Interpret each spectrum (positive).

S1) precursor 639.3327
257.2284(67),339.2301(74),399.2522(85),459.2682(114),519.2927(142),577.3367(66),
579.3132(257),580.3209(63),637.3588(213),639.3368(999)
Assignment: Best ion formula, uncertain: C31H52NaO12+. A better scan would help confirm this. RT = 6.6 min.
Peaks:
- 639.3368 = C31H52NaO12+ precursor
- 579.3132 = C29H48NaO10+ (loss of C2H4O2)
- 577.3367 = C30H50NaO9+ (loss of CH2O3)
- 459.2682 = C25H40NaO6+
- 399.2522 = C23H36NaO4+

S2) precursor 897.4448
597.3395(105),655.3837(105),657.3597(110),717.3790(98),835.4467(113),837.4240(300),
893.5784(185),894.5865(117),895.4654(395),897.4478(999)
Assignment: Best ion formula, uncertain: C43H70NaO18+. A better scan would help confirm this. RT = 6.6 min

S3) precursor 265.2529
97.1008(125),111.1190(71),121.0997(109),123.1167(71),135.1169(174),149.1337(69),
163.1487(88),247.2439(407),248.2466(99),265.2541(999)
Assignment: Low-mass fragments fit 163.1487 C12H19+, 135.1169 C10H15+, 123.1167 C9H15+, 97.1008 C7H13+. Formula: undetermined. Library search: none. RT = 6.5 min

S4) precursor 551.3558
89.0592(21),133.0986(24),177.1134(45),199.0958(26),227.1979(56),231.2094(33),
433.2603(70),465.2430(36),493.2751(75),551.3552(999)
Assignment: Best ion formula, uncertain: C31H51O8+. A better scan would help confirm this. RT = 6.4 min

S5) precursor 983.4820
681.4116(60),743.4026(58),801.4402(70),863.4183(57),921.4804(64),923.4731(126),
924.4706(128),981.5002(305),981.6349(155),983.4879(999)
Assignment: Formula: undetermined. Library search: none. RT = 6.6 min

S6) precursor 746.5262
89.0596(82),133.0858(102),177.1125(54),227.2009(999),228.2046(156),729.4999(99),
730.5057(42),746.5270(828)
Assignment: [M+NH4]+ of C36H72O14; probably CCCCCCCCCCCC(=O)OCCOCCOCCOCCOCCOCCOCCOCCOCCOCCOCCOCCO or a near isomer. Class: Fatty Acyls. RT = 6.3 min.
Peaks:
- 746.5270 = C36H76NO14+ precursor
- 729.4999 = C36H73O14+ (loss of NH3)
- 227.2009 = C14H27O2+
- 177.1125 = C8H17O4+
- 133.0858 = C6H13O3+
- 89.0596 = C4H9O2+
Candidates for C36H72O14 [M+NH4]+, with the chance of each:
- CCCCCCCCCCCC(=O)OCCOCCOCCOCCOCCOCCOCCOCCOCCOCCOCCOCCO (0.72)
- not listed (0.28)

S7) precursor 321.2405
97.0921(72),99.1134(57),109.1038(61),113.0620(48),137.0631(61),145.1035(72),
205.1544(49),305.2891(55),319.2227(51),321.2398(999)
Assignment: Best ion formula, uncertain: C18H34NaO3+. A better scan would help confirm this. RT = 6.6 min

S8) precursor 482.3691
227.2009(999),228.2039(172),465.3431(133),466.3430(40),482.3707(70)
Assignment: [M+NH4]+ of C24H48O8; probably CCCCCCCCCCCC(=O)OCCOCCOCCOCCOCCOCCO or a near isomer. Class: Fatty Acyls. RT = 6.3 min.
Peaks:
- 482.3707 = C24H52NO8+ precursor
- 465.3431 = C24H49O8+ (loss of NH3)
- 227.2009 = C14H27O2+
Candidates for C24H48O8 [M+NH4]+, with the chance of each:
- CCCCCCCCCCCC(=O)OCCOCCOCCOCCOCCOCCO (0.77)
- not listed (0.23)

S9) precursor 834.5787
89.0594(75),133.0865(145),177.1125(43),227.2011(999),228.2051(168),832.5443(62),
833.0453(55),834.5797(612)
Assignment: [M+NH4]+ of C40H80O16; probably CCCCCCCCCCCC(=O)OCCOCCOCCOCCOCCOCCOCCOCCOCCOCCOCCOCCOCCOCCO or a near isomer. Class: Fatty Acyls. RT = 6.2 min.
Peaks:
- 834.5797 = C40H84NO16+ precursor
- 227.2011 = C14H27O2+
- 177.1125 = C8H17O4+
- 133.0865 = C6H13O3+
- 89.0594 = C4H9O2+
Candidates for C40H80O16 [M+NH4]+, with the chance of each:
- CCCCCCCCCCCC(=O)OCCOCCOCCOCCOCCOCCOCCOCCOCCOCCOCCOCCOCCOCCO (0.76)
- not listed (0.24)

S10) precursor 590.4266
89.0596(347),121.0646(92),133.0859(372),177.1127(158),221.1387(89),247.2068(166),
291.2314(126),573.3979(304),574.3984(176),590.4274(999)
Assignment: Ion C31H60NO9+, likely [M+NH4]+ of C31H56O9; structure open. RT = 6.4 min.
Peaks:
- 590.4274 = C31H60NO9+ precursor
- 573.3979 = C31H57O9+ (loss of NH3)
- 291.2314 = C19H31O2+
- 121.0646 = C8H9O+
Candidates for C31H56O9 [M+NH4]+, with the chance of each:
- CCCCCCC(C)(C)c1ccc(OCCOCCOCCOCCOCCOCCOCCOCCO)cc1 (0.19)
- CCCCCCCCCc1ccc(OCCOCCOCCOCCOCCOCCOCCOCCO)cc1 (0.18)
- not listed (0.63)

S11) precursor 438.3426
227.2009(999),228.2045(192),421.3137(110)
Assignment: [M+NH4]+ of C22H44O7; probably CCCCCCCCCCCC(=O)OCCOCCOCCOCCOCCO or a near isomer. Class: Fatty Acyls. RT = 6.4 min.
Peaks:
- 421.3137 = C22H45O7+ (loss of NH3)
- 227.2009 = C14H27O2+
Candidates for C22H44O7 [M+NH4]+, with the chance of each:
- CCCCCCCCCCCC(=O)OCCOCCOCCOCCOCCO (0.75)
- not listed (0.25)

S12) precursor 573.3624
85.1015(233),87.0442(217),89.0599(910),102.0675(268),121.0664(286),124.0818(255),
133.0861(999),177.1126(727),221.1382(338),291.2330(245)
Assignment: Ion C30H53O10+, likely [M+H]+ of C30H52O10; structure open. RT = 6.2 min.
Peaks:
- 291.2330 = C19H31O2+
- 221.1382 = C10H21O5+
- 177.1126 = C8H17O4+
- 133.0861 = C6H13O3+
- 89.0599 = C4H9O2+
- 87.0442 = C4H7O2+
- 85.1015 = C6H13+

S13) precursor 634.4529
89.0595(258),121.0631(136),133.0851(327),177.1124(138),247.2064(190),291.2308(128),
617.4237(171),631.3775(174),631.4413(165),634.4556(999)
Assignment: [M+NH4]+ of C33H60O10; best candidate, uncertain: Nonoxynol-9, CCCCCCCCCc1ccc(OCCOCCOCCOCCOCCOCCOCCOCCOCCO)cc1. RT = 6.4 min

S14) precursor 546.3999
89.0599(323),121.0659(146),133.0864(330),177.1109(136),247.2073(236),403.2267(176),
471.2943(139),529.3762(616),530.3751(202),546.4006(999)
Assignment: Ion formula C29H56NO8+; adduct and structure open. A better scan would help confirm this. RT = 6.4 min

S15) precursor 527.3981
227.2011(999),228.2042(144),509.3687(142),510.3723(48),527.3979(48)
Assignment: Best ion formula, uncertain: C26H56NO9+. What was isolated is the M+1 isotope of that ion. RT = 6.3 min

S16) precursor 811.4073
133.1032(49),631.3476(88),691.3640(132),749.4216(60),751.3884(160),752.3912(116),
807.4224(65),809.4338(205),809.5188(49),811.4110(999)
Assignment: Best ion formula, uncertain: C39H64NaO16+. A better scan would help confirm this. RT = 6.5 min.
Peaks:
- 811.4110 = C39H64NaO16+ precursor
- 631.3476 = C33H52NaO10+

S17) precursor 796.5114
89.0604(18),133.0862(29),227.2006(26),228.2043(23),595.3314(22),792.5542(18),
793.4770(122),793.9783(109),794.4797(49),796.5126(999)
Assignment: Low-mass fragments fit 133.0862 C6H13O3+, 89.0604 C4H9O2+. Often a marker: 133.0862 (polyethylene glycol unit); isomers are possible. Formula: undetermined. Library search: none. RT = 6.2 min

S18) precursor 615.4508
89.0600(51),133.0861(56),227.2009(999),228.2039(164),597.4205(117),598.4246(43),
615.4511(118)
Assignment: Low-mass fragments fit 133.0861 C6H13O3+, 89.0600 C4H9O2+. Formula: undetermined. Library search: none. RT = 6.3 min

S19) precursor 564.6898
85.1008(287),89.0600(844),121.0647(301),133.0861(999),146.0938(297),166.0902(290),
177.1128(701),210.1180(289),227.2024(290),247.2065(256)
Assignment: Low-mass fragments fit 133.0861 C6H13O3+, 89.0600 C4H9O2+, 85.1008 C6H13+. Often a marker: 133.0861 (polyethylene glycol unit), 89.0600 (polyethylene glycol unit); isomers are possible. Formula: undetermined. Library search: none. RT = 6.2 min

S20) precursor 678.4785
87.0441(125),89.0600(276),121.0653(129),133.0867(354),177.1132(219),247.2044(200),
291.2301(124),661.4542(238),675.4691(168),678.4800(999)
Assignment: Ion C35H68NO11+, likely [M+NH4]+ of C35H64O11; structure open. Class: Phenol ethers. RT = 6.4 min.
Peaks:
- 678.4800 = C35H68NO11+ precursor
- 661.4542 = C35H65O11+ (loss of NH3)
- 291.2301 = C19H31O2+
- 247.2044 = C17H27O+
- 133.0867 = C6H13O3+
- 121.0653 = C8H9O+
- 89.0600 = C4H9O2+
- 87.0441 = C4H7O2+
Candidates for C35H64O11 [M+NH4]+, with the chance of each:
- CCCCCCCCCc1ccc(OCCOCCOCCOCCOCCOCCOCCOCCOCCOCCO)cc1 (0.48)
- CCCCCCCCCc1ccccc1OCCOCCOCCOCCOCCOCCOCCOCCOCCOCCO (0.04)
- not listed (0.48)

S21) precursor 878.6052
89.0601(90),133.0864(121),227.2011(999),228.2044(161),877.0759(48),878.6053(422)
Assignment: [M+NH4]+ of C42H84O17; probably CCCCCCCCCCCC(=O)OCCOCCOCCOCCOCCOCCOCCOCCOCCOCCOCCOCCOCCOCCOCCO or a near isomer. RT = 6.2 min.
Peaks:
- 878.6053 = C42H88NO17+ precursor
- 227.2011 = C14H27O2+
- 133.0864 = C6H13O3+
- 89.0601 = C4H9O2+
Candidates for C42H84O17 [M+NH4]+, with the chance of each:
- CCCCCCCCCCCC(=O)OCCOCCOCCOCCOCCOCCOCCOCCOCCOCCOCCOCCOCCOCCOCCO (0.76)
- not listed (0.24)

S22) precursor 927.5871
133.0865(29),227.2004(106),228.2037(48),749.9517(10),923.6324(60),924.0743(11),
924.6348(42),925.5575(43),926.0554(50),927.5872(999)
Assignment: Best ion formula, uncertain: C44H88NaO18+. A better scan would help confirm this. RT = 6.2 min

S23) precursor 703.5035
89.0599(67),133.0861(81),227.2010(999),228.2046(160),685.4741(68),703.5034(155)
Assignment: Best ion formula, uncertain: C34H72NO13+. What was isolated is the M+1 isotope of that ion. RT = 6.3 min

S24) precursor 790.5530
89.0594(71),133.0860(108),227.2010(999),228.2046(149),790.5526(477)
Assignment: [M+NH4]+ of C38H76O15; probably CCCCCCCCCCCC(=O)OCCOCCOCCOCCOCCOCCOCCOCCOCCOCCOCCOCCOCCO or a near isomer. Class: Fatty Acyls. RT = 6.2 min.
Peaks:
- 790.5526 = C38H80NO15+ precursor
- 227.2010 = C14H27O2+
- 133.0860 = C6H13O3+
- 89.0594 = C4H9O2+
Candidates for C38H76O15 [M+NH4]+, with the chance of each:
- CCCCCCCCCCCC(=O)OCCOCCOCCOCCOCCOCCOCCOCCOCCOCCOCCOCCOCCO (0.74)
- not listed (0.26)

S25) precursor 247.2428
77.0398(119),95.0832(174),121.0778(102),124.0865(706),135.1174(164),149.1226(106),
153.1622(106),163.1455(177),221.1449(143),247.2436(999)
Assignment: Low-mass fragments fit 135.1174 C10H15+. Formula: undetermined. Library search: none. RT = 6.5 min

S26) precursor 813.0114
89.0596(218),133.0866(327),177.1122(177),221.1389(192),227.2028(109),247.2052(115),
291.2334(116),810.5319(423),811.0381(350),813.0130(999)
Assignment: Low-mass fragments fit 133.0866 C6H13O3+, 89.0596 C4H9O2+. Often a marker: 133.0866 (polyethylene glycol unit), 89.0596 (polyethylene glycol unit); isomers are possible. Formula: undetermined. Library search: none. RT = 6.2 min

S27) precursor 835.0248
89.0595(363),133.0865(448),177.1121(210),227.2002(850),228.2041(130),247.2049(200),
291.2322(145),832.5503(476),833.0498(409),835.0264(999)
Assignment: Low-mass fragments fit 133.0865 C6H13O3+, 89.0595 C4H9O2+. Often a marker: 133.0865 (polyethylene glycol unit), 89.0595 (polyethylene glycol unit); isomers are possible. Formula: undetermined. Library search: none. RT = 6.2 min

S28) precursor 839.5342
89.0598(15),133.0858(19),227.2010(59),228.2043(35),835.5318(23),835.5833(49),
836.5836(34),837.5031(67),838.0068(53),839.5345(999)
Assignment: Best ion formula, uncertain: C40H80NaO16+. RT = 6.2 min

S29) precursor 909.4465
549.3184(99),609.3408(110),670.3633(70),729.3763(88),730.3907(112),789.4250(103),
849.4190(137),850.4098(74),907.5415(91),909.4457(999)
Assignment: Best ion formula, uncertain: C44H70NaO18+. RT = 6.5 min.
Peaks:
- 909.4457 = C44H70NaO18+ precursor
- 849.4190 = C42H66NaO16+ (loss of C2H4O2)
- 729.3763 = C38H58NaO12+
- 670.3633 = C36H55NaO10+•
- 549.3184 = C32H46NaO6+

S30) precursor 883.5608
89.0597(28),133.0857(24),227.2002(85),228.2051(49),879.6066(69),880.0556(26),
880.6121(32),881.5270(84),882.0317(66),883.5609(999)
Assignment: [M+Na]+ of C42H84O17; a weak lead is CCCCCCCCCCCC(=O)OCCOCCOCCOCCOCCOCCOCCOCCOCCOCCOCCOCCOCCOCCOCCO or something close to it. RT = 6.2 min

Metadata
Sample origin: Homo sapiens
Acquired on: maXis
Preparation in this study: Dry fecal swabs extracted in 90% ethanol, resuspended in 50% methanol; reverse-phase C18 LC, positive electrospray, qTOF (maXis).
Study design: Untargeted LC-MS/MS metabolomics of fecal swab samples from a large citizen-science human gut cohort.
Clinical group: healthy
Extract: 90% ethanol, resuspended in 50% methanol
Material: feces
Project: AmericanGut3K dataset
